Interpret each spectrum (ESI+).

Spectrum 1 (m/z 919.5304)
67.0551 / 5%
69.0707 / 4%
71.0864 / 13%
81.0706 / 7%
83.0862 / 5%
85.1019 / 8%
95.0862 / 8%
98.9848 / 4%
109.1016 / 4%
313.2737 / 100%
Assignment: Small ions: 95.0862 C7H11+, 85.1019 C6H13+, 81.0706 C6H9+. Collision energy 27.5.

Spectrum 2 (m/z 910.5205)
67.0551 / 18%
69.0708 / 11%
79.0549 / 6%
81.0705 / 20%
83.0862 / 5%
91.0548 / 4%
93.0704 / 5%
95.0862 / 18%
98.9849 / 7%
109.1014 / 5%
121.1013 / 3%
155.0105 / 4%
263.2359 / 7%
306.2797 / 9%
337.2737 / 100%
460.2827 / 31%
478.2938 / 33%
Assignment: Small ions: 95.0862 C7H11+, 93.0704 C7H9+, 83.0862 C6H11+, 81.0705 C6H9+, 79.0549 C6H7+. Collision energy 27.5.

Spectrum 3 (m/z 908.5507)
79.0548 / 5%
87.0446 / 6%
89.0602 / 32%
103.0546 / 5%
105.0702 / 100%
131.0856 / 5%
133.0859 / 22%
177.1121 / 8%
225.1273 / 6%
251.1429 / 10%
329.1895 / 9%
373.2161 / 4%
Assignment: Small ions: 133.0859 C6H13O3+, 131.0856 C10H11+, 105.0702 C8H9+, 89.0602 C4H9O2+, 87.0446 C4H7O2+, 79.0548 C6H7+. Commonly read as 133.0859 (polyethylene glycol unit), 89.0602 (polyethylene glycol unit), though other structures fit. Collision energy 27.5.

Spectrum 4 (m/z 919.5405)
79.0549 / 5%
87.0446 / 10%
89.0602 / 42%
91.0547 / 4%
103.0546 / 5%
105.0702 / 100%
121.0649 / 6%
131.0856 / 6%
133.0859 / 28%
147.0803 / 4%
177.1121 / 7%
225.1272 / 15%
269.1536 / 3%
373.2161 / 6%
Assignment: Small ions: 133.0859 C6H13O3+, 131.0856 C10H11+, 121.0649 C8H9O+, 105.0702 C8H9+, 89.0602 C4H9O2+, 87.0446 C4H7O2+. Commonly read as 133.0859 (polyethylene glycol unit), 89.0602 (polyethylene glycol unit), though other structures fit. Collision energy 27.5.

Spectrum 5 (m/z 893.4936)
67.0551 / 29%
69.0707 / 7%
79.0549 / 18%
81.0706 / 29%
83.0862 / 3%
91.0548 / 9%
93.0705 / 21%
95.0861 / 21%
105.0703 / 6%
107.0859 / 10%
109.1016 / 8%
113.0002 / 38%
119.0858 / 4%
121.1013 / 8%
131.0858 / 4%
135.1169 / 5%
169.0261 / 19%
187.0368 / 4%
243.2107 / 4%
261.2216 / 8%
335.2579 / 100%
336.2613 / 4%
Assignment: Ion formula probably C44H79O14P2+. Confidence 0.71. Collision energy 27.5.
Peaks:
  67.0551 = C5H7+
  69.0707 = C5H9+
  79.0549 = C6H7+
  81.0706 = C6H9+
  91.0548 = C7H7+
  93.0705 = C7H9+
  95.0861 = C7H11+
  105.0703 = C8H9+
  107.0859 = C8H11+
  109.1016 = C8H13+
  113.0002 = CH6O4P+
  121.1013 = C9H13+
  135.1169 = C10H15+
  169.0261 = C4H10O5P+
  187.0368 = C4H12O6P+
  261.2216 = C18H29O+
  335.2579 = C21H35O3+
Structure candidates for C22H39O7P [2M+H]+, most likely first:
  CCC=CCC=CCC=CCCCCCCCC(=O)OCC(O)COP(=O)(O)OC (in silico): 0.10
  CCC=CCC=CCC=CCCCCCCCC(=O)OC(CO)COP(=O)(O)OC (in silico): 0.05
  none of these: 0.85

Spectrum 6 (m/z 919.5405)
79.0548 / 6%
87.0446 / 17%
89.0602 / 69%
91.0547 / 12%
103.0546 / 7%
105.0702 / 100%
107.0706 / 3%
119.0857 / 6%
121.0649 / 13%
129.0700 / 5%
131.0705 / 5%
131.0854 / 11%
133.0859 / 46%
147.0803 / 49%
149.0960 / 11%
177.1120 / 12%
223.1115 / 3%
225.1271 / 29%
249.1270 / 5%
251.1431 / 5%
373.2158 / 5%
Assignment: Small ions: 133.0859 C6H13O3+, 131.0854 C10H11+, 131.0705 C6H11O3+, 121.0649 C8H9O+, 119.0857 C9H11+, 105.0702 C8H9+, 103.0546 C8H7+, 91.0547 C7H7+, 89.0602 C4H9O2+, 87.0446 C4H7O2+, 79.0548 C6H7+. Commonly read as 133.0859 (polyethylene glycol unit), 89.0602 (polyethylene glycol unit), though other structures fit. Collision energy 27.5.

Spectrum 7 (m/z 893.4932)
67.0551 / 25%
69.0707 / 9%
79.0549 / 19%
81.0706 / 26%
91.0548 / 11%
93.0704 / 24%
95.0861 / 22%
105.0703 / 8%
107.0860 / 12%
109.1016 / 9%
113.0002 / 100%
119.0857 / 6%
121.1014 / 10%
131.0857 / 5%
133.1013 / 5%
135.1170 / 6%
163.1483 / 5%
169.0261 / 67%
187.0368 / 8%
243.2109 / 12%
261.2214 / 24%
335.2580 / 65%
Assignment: Ion formula probably C44H79O14P2+. Confidence 0.71. Collision energy 27.5.
Peaks:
  67.0551 = C5H7+
  69.0707 = C5H9+
  79.0549 = C6H7+
  81.0706 = C6H9+
  91.0548 = C7H7+
  93.0704 = C7H9+
  95.0861 = C7H11+
  105.0703 = C8H9+
  107.0860 = C8H11+
  109.1016 = C8H13+
  113.0002 = CH6O4P+
  119.0857 = C9H11+
  121.1014 = C9H13+
  131.0857 = C10H11+
  133.1013 = C10H13+
  135.1170 = C10H15+
  163.1483 = C12H19+
  169.0261 = C4H10O5P+
  187.0368 = C4H12O6P+
  243.2109 = C18H27+
  261.2214 = C18H29O+
  335.2580 = C21H35O3+
Structure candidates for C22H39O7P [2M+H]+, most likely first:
  CCC=CCC=CCC=CCCCCCCCC(=O)OCC(O)COP(=O)(O)OC (in silico): 0.10
  CCC=CCC=CCC=CCCCCCCCC(=O)OC(CO)COP(=O)(O)OC (in silico): 0.05
  none of these: 0.85

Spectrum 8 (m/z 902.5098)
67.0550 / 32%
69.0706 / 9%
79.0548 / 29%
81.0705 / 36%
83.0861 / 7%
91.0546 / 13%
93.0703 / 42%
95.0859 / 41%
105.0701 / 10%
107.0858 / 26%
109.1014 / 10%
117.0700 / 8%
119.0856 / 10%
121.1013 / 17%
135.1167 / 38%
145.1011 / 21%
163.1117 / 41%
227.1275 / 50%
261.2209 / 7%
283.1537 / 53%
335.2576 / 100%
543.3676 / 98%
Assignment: Likely formula C45H72O17 ([M+NH4]+, ion C45H76NO17+). Confidence 0.93. Collision energy 27.5.
Peaks:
  67.0550 = C5H7+
  69.0706 = C5H9+
  79.0548 = C6H7+
  81.0705 = C6H9+
  83.0861 = C6H11+
  91.0546 = C7H7+
  93.0703 = C7H9+
  95.0859 = C7H11+
  105.0701 = C8H9+
  107.0858 = C8H11+
  109.1014 = C8H13+
  117.0700 = C9H9+
  119.0856 = C9H11+
  121.1013 = C9H13+
  135.1167 = C10H15+
  145.1011 = C11H13+
  163.1117 = C11H15O+
  227.1275 = C12H19O4+

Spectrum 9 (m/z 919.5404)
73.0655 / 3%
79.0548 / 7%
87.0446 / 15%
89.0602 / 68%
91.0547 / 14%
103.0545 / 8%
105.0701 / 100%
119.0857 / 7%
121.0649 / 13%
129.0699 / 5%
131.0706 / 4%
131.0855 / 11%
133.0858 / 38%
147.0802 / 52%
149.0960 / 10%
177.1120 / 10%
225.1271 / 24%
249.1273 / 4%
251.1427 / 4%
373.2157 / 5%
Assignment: Small ions: 149.0960 C10H13O+, 133.0858 C6H13O3+, 131.0855 C10H11+, 121.0649 C8H9O+, 119.0857 C9H11+, 105.0701 C8H9+, 103.0545 C8H7+, 91.0547 C7H7+, 89.0602 C4H9O2+, 87.0446 C4H7O2+, 79.0548 C6H7+. Commonly read as 133.0858 (polyethylene glycol unit), 89.0602 (polyethylene glycol unit), though other structures fit. Collision energy 27.5.

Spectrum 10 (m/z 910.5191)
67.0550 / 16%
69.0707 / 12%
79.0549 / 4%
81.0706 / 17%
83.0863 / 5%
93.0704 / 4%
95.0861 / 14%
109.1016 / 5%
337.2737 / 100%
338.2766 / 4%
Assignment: Small ions: 109.1016 C8H13+, 95.0861 C7H11+, 83.0863 C6H11+, 81.0706 C6H9+. Collision energy 27.5.

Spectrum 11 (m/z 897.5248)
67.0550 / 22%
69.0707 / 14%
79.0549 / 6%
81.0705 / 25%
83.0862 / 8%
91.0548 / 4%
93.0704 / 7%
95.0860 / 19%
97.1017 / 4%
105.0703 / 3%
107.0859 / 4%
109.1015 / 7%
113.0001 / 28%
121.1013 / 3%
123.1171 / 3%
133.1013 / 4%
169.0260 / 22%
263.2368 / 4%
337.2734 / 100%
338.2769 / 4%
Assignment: Small ions: 109.1015 C8H13+, 95.0860 C7H11+, 93.0704 C7H9+, 83.0862 C6H11+, 81.0705 C6H9+, 79.0549 C6H7+. Collision energy 27.5.

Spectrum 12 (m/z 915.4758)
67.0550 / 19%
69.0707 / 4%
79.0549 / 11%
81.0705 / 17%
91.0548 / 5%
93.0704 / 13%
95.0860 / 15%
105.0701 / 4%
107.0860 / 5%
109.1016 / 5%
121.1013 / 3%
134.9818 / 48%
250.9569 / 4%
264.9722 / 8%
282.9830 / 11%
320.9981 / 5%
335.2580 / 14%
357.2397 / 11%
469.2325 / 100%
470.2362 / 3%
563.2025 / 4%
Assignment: Small ions: 109.1016 C8H13+, 107.0860 C8H11+, 95.0860 C7H11+, 93.0704 C7H9+, 91.0548 C7H7+, 81.0705 C6H9+, 79.0549 C6H7+. Collision energy 27.5.

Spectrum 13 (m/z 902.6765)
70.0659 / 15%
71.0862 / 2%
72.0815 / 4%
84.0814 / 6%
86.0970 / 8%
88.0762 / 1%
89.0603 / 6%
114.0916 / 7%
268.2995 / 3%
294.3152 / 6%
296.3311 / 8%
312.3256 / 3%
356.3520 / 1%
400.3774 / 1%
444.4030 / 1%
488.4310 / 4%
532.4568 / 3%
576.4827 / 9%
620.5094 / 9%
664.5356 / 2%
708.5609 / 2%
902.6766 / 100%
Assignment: Small ions: 114.0916 C6H12NO+, 89.0603 C4H9O2+, 88.0762 C4H10NO+, 86.0970 C5H12N+, 84.0814 C5H10N+, 72.0815 C4H10N+, 71.0862 C5H11+. Commonly read as 89.0603 (polyethylene glycol unit), 86.0970 (leucine or isoleucine immonium), 84.0814 (lysine or pipecolate immonium), though other structures fit. Collision energy 27.5.

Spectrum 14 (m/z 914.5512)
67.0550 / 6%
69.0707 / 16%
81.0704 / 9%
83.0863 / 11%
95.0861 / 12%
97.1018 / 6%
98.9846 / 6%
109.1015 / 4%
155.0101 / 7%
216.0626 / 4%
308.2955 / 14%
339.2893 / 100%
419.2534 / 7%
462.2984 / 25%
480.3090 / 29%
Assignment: Small ions: 97.1018 C7H13+, 95.0861 C7H11+, 83.0863 C6H11+, 81.0704 C6H9+. Collision energy 27.5.

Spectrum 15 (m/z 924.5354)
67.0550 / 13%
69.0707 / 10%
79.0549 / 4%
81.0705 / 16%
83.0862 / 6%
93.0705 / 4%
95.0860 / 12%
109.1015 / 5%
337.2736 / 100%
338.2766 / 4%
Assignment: Small ions: 95.0860 C7H11+, 83.0862 C6H11+, 81.0705 C6H9+. Collision energy 27.5.

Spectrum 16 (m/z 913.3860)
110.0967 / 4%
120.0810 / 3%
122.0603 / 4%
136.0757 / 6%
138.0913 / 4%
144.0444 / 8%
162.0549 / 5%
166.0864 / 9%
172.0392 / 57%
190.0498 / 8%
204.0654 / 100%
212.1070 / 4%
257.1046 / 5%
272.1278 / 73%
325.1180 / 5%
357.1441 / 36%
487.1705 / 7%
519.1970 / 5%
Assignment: Small ions: 144.0444 C9H6NO+, 136.0757 C8H10NO+. Collision energy 27.5.

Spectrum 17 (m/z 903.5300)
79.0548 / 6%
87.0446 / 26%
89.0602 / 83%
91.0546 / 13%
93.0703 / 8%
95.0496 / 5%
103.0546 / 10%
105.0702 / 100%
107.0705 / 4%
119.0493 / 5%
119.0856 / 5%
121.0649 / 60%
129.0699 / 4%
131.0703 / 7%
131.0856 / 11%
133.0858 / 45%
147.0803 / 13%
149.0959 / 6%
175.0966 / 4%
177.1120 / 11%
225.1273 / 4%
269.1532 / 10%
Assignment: Small ions: 133.0858 C6H13O3+, 131.0856 C10H11+, 131.0703 C6H11O3+, 121.0649 C8H9O+, 105.0702 C8H9+, 103.0546 C8H7+, 95.0496 C6H7O+, 93.0703 C7H9+, 91.0546 C7H7+, 89.0602 C4H9O2+, 87.0446 C4H7O2+, 79.0548 C6H7+. Commonly read as 133.0858 (polyethylene glycol unit), 89.0602 (polyethylene glycol unit), though other structures fit. Collision energy 27.5.

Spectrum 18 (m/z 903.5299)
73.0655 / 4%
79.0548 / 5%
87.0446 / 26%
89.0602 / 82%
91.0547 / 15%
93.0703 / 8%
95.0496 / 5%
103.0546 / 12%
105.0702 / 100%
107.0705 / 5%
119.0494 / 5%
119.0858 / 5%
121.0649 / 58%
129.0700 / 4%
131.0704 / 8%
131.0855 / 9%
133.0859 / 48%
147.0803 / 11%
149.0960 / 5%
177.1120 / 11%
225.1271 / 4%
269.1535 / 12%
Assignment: Small ions: 149.0960 C10H13O+, 147.0803 C10H11O+, 133.0859 C6H13O3+, 131.0855 C10H11+, 131.0704 C6H11O3+, 121.0649 C8H9O+, 119.0858 C9H11+, 105.0702 C8H9+, 103.0546 C8H7+, 95.0496 C6H7O+, 93.0703 C7H9+, 91.0547 C7H7+, 89.0602 C4H9O2+, 87.0446 C4H7O2+, 79.0548 C6H7+. Commonly read as 133.0859 (polyethylene glycol unit), 89.0602 (polyethylene glycol unit), though other structures fit. Collision energy 27.5.

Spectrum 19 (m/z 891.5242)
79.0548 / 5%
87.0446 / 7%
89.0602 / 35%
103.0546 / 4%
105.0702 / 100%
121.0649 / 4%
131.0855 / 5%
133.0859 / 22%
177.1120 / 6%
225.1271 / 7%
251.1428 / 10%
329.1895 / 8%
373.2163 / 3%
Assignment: Small ions: 133.0859 C6H13O3+, 131.0855 C10H11+, 105.0702 C8H9+, 89.0602 C4H9O2+, 87.0446 C4H7O2+. Commonly read as 133.0859 (polyethylene glycol unit), 89.0602 (polyethylene glycol unit), though other structures fit. Collision energy 27.5.

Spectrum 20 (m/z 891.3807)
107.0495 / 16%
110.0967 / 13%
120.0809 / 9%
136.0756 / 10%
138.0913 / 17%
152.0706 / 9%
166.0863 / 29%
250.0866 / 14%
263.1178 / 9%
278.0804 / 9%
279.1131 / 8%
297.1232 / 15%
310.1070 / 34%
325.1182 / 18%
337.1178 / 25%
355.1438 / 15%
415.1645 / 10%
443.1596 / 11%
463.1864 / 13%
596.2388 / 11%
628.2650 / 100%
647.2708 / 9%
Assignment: Small ions: 152.0706 C8H10NO2+, 138.0913 C8H12NO+, 136.0756 C8H10NO+, 120.0809 C8H10N+, 110.0967 C7H12N+, 107.0495 C7H7O+. Collision energy 27.5.

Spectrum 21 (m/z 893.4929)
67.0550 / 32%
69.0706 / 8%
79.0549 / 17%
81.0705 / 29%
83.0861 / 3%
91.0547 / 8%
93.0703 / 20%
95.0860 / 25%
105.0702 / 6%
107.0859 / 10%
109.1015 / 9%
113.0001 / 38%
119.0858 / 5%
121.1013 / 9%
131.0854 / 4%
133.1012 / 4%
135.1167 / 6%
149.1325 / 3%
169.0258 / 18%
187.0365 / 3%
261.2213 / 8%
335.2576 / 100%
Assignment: Ion formula probably C44H79O14P2+. Confidence 0.71. Collision energy 27.5.
Peaks:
  67.0550 = C5H7+
  69.0706 = C5H9+
  79.0549 = C6H7+
  81.0705 = C6H9+
  91.0547 = C7H7+
  93.0703 = C7H9+
  95.0860 = C7H11+
  105.0702 = C8H9+
  107.0859 = C8H11+
  109.1015 = C8H13+
  113.0001 = CH6O4P+
  119.0858 = C9H11+
  121.1013 = C9H13+
  135.1167 = C10H15+
  169.0258 = C4H10O5P+
  261.2213 = C18H29O+
Structure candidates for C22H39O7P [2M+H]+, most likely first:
  CCC=CCC=CCC=CCCCCCCCC(=O)OCC(O)COP(=O)(O)OC (in silico): 0.10
  CCC=CCC=CCC=CCCCCCCCC(=O)OC(CO)COP(=O)(O)OC (in silico): 0.05
  none of these: 0.85

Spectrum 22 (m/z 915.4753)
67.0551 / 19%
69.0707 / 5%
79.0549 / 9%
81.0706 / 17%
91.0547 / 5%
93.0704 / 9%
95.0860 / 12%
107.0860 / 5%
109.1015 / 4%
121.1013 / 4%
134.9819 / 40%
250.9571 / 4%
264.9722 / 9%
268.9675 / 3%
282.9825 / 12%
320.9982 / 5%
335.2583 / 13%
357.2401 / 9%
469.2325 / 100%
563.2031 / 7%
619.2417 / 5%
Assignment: Small ions: 107.0860 C8H11+, 95.0860 C7H11+, 93.0704 C7H9+, 91.0547 C7H7+, 81.0706 C6H9+, 79.0549 C6H7+. Collision energy 27.5.

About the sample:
Species named by the depositors: Cucurbita moschata
Mass spectrometer: Q Exactive
Title: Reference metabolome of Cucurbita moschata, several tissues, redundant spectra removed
